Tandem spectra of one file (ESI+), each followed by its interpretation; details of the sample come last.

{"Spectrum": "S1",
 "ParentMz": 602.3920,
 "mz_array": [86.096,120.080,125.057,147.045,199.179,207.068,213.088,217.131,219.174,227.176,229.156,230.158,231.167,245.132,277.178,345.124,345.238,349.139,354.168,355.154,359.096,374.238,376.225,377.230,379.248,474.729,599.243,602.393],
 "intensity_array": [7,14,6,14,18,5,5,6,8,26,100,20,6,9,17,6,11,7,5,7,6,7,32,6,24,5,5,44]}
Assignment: Tentative composition C32H52N5O6+. tR 4.1 min.
Peak assignments: m/z 602.393 C32H52N5O6+ precursor | m/z 376.225 C22H32O5+• | m/z 374.238 C16H32N5O5+ | m/z 355.154 C21H23O5+ | m/z 349.139 C17H21N2O6+ | m/z 345.238 C17H33N2O5+ | m/z 277.178 C15H23N3O2+• | m/z 245.132 C19H17+ | m/z 229.156 C11H21N2O3+ | m/z 227.176 C12H23N2O2+ | m/z 219.174 C15H23O+ | m/z 147.045 C9H7O2+ | m/z 120.080 C8H10N+ | m/z 86.096 C5H12N+
Possible structures for C32H51N5O6 [M+H]+ (probability): CCC(C)C(N)C(=O)NC(CC(C)C)C(=O)NC(Cc1ccccc1)C(=O)N1CCCC1C(=O)NC(CC(C)C)C(=O)O: 15% | CC(C)CC(N)C(=O)NC(CC(C)C)C(=O)N1CCCC1C(=O)NC(Cc1ccccc1)C(=O)NC(CC(C)C)C(=O)O: 8% | CCC(C)C(N)C(=O)NC(C(=O)N1CCCC1C(=O)NC(C(=O)NC(Cc1ccccc1)C(=O)O)C(C)CC)C(C)CC: 4% | CCC(C)C(N)C(=O)NC(C(=O)NC(Cc1ccccc1)C(=O)NC(C(=O)N1CCCC1C(=O)O)C(C)CC)C(C)CC (in silico): 3% | not listed: 70%

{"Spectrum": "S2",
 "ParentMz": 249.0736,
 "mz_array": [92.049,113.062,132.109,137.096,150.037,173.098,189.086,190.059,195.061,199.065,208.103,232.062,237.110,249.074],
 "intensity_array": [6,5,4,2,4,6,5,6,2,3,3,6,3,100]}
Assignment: Tentative composition C11H14NaO5+. This scan alone may not settle the call. tR 4.1 min.

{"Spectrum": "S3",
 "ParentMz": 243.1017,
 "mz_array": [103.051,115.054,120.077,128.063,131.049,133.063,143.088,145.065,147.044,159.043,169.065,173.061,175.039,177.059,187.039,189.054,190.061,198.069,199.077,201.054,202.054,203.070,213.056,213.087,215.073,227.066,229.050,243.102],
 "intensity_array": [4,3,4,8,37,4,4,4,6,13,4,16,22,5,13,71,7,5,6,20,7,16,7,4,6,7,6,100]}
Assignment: Ion formula C15H15O3+; adduct and structure open. This scan alone may not settle the call. tR 4.1 min.
Peak assignments: m/z 243.102 C15H15O3+ precursor | m/z 203.070 C12H11O3+ loss of C3H4 | m/z 201.054 C12H9O3+ loss of C3H6 | m/z 189.054 C11H9O3+ loss of C4H6 | m/z 187.039 C11H7O3+ loss of C4H8 | m/z 175.039 C10H7O3+ loss of C5H8 | m/z 169.065 C12H9O+ loss of C3H6O2 | m/z 147.044 C9H7O2+ loss of C6H8O | m/z 145.065 C10H9O+ loss of C5H6O2 | m/z 131.049 C9H7O+ | m/z 115.054 C9H7+
Possible structures (probability): Meranzin, COc1ccc2ccc(=O)oc2c1CC(O)C(C)(C)O as [M+H-2H2O]+: 8% | Auraptenol, C=C(C)C(O)Cc1c(OC)ccc2ccc(=O)oc12 as [M+H-H2O]+: 3% | not listed: 89%

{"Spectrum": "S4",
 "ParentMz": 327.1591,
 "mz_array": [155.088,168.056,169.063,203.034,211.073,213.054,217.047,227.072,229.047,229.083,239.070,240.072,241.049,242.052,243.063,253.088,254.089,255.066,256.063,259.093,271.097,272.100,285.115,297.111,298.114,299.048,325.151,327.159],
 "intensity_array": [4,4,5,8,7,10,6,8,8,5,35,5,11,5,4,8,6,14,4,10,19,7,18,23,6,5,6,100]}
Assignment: Ion formula C20H23O4+; adduct and structure open. This scan alone may not settle the call. tR 4.1 min.

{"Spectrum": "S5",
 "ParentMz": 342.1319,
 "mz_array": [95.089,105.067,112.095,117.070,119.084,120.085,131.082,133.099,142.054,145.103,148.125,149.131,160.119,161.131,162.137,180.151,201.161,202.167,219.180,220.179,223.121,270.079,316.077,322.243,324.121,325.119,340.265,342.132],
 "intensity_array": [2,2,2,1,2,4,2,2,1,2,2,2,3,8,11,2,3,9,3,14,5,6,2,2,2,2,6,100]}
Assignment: Ion formula C17H21NNaO5+; adduct and structure open. This ion alone may not settle the call. tR 4.1 min.

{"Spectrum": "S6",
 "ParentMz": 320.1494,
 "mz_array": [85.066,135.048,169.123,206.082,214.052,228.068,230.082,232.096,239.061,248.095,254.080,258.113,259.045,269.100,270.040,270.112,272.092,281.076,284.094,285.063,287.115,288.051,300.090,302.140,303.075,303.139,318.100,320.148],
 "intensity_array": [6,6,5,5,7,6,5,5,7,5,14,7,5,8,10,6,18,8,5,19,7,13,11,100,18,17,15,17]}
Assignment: Likely formula C17H21NO5 ([M+H]+, ion C17H22NO5+). tR 4.1 min.

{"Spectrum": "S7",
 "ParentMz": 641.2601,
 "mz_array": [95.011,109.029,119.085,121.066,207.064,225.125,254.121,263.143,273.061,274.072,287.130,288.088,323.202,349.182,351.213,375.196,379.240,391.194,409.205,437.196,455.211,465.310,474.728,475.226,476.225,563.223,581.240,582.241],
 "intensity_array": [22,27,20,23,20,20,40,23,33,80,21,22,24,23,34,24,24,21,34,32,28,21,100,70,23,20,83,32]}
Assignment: Mass differences fit C2H4O2 to 581.240. Low-mass fragments fit 119.085 C9H11+, 109.029 C6H5O2+. Formula: undetermined. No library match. tR 4.1 min.

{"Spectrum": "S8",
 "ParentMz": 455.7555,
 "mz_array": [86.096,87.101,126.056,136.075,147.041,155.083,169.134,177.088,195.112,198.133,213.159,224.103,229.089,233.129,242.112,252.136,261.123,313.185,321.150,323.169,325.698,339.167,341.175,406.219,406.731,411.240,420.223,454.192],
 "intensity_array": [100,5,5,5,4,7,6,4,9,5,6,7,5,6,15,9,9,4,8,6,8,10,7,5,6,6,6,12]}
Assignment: Low-mass fragments fit 169.134 C9H17N2O+, 86.096 C5H12N+. Commonly read as 86.096 (leucine or isoleucine immonium), though other structures fit. Formula: undetermined. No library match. tR 4.2 min.

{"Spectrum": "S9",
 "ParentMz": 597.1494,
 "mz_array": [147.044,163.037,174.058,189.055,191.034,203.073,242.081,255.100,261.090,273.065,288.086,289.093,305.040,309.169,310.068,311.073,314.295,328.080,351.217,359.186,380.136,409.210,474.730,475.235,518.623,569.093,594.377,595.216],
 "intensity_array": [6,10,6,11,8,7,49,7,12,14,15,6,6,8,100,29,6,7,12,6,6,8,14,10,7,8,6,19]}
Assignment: Tentative composition C30H26N2NaO10+. This scan alone may not settle the call. tR 4.2 min.
Peak assignments: m/z 310.068 C15H13NNaO5+ | m/z 289.093 C16H14N2NaO2+ | m/z 288.086 C15H14NO5+ | m/z 273.065 C17H9N2O2+ | m/z 261.090 C18H13O2+ | m/z 255.100 C14H16NaO3+ | m/z 242.081 C14H12NO3+ | m/z 191.034 C10H7O4+ | m/z 189.055 C11H9O3+ | m/z 163.037 C7H8NaO3+ | m/z 147.044 C9H7O2+

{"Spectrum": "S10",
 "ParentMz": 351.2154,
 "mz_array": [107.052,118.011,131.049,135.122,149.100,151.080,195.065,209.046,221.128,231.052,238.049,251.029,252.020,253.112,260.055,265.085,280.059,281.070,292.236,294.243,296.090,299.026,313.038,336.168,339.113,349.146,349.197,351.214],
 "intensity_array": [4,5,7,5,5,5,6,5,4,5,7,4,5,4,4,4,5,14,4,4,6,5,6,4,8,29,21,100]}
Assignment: Formula: undetermined. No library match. tR 4.2 min.

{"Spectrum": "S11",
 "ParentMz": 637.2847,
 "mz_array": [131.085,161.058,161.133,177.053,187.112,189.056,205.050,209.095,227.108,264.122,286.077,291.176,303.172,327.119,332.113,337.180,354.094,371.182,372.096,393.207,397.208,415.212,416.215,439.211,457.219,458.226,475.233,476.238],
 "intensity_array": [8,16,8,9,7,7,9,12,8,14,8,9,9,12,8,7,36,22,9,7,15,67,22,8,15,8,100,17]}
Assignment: Likely formula C32H44O13 ([M+H]+, ion C32H45O13+). This scan alone may not settle the call. tR 4.3 min.
Peak assignments: m/z 475.233 C26H35O8+ | m/z 439.211 C26H31O6+ | m/z 415.212 C24H31O6+ | m/z 397.208 C17H33O10+ | m/z 393.207 C25H29O4+ | m/z 354.094 C16H18O9+• | m/z 337.180 C22H25O3+ | m/z 209.095 C15H13O+ | m/z 205.050 C11H9O4+ | m/z 187.112 C13H15O+ | m/z 161.133 C12H17+ | m/z 131.085 C10H11+

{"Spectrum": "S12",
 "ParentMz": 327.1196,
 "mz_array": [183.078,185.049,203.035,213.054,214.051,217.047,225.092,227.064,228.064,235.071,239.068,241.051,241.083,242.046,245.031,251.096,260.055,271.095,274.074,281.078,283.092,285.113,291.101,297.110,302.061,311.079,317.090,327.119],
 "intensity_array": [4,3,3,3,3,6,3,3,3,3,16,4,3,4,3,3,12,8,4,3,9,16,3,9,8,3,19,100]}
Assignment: Tentative composition C17H20NaO5+. This scan alone may not settle the call. tR 4.3 min.

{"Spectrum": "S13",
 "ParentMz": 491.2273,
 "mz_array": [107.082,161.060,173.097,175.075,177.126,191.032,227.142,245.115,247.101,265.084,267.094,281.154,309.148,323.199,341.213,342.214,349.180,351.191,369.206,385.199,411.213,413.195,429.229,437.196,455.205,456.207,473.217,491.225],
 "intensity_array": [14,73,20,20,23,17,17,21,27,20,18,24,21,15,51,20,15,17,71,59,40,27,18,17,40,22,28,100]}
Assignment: Tentative composition C26H35O9+. This scan alone may not settle the call. tR 4.3 min.

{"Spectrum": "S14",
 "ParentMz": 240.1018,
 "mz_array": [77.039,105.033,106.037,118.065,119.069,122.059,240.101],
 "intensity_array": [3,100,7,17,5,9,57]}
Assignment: Tentative composition C15H14NO2+. This scan alone may not settle the call. tR 4.4 min.
Peak assignments: m/z 240.101 C15H14NO2+ precursor | m/z 122.059 C7H8NO+ | m/z 118.065 C8H8N+ | m/z 105.033 C7H5O+

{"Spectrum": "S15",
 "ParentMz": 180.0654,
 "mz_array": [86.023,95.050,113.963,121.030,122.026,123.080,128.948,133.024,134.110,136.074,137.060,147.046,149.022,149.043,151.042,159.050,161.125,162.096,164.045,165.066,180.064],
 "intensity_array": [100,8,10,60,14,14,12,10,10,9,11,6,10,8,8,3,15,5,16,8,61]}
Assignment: Likely formula C9H9NO3 ([M+H]+, ion C9H10NO3+). tR 4.4 min.

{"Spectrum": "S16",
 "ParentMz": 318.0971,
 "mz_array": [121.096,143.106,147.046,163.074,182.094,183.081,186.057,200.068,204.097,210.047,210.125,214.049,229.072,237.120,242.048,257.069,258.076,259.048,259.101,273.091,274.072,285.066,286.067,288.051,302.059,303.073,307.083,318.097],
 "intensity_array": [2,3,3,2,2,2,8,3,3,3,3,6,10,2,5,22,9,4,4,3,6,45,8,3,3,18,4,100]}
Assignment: Ion formula C16H16NO6+; adduct and structure open. This scan alone may not settle the call. tR 4.4 min.

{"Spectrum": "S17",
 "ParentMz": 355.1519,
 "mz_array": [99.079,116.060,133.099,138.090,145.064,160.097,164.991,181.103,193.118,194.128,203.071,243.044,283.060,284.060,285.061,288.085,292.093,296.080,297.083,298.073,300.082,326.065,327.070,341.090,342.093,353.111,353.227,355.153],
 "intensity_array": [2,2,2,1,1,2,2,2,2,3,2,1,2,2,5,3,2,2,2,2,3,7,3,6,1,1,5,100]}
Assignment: Tentative composition C19H24NaO5+. This scan alone may not settle the call. tR 4.4 min.

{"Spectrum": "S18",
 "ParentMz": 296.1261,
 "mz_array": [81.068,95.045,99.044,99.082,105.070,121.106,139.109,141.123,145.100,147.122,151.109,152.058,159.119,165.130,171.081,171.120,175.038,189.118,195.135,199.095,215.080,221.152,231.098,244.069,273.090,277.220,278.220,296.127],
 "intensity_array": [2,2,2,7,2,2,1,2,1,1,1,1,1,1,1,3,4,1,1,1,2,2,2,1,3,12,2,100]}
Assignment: Ion formula C16H19NNaO3+; adduct and structure open. This ion alone may not settle the call. tR 4.4 min.

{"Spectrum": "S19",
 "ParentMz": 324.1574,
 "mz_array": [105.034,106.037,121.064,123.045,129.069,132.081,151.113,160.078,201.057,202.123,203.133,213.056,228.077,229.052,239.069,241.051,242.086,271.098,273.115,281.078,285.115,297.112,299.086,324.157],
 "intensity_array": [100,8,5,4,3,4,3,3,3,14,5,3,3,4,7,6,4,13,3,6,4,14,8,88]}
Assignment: Likely formula C18H23NO3 ([M+Na]+, ion C18H23NNaO3+). Class: Indoles and derivatives. This ion alone may not settle the call. tR 4.5 min.
Peak assignments: m/z 324.157 C18H23NNaO3+ precursor | m/z 239.069 C13H12NaO3+ loss of C5H11N | m/z 202.123 C13H16NO+ | m/z 132.081 C9H10N+ | m/z 121.064 C8H9O+ | m/z 105.034 C7H5O+

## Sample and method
Species: Citrus sinensis
MS platform: maXis 4G
Preparation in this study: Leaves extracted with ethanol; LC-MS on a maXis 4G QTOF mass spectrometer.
Sample metadata: method: maXis 4G LC-MS; extract: ethanol; material: leaf
Study: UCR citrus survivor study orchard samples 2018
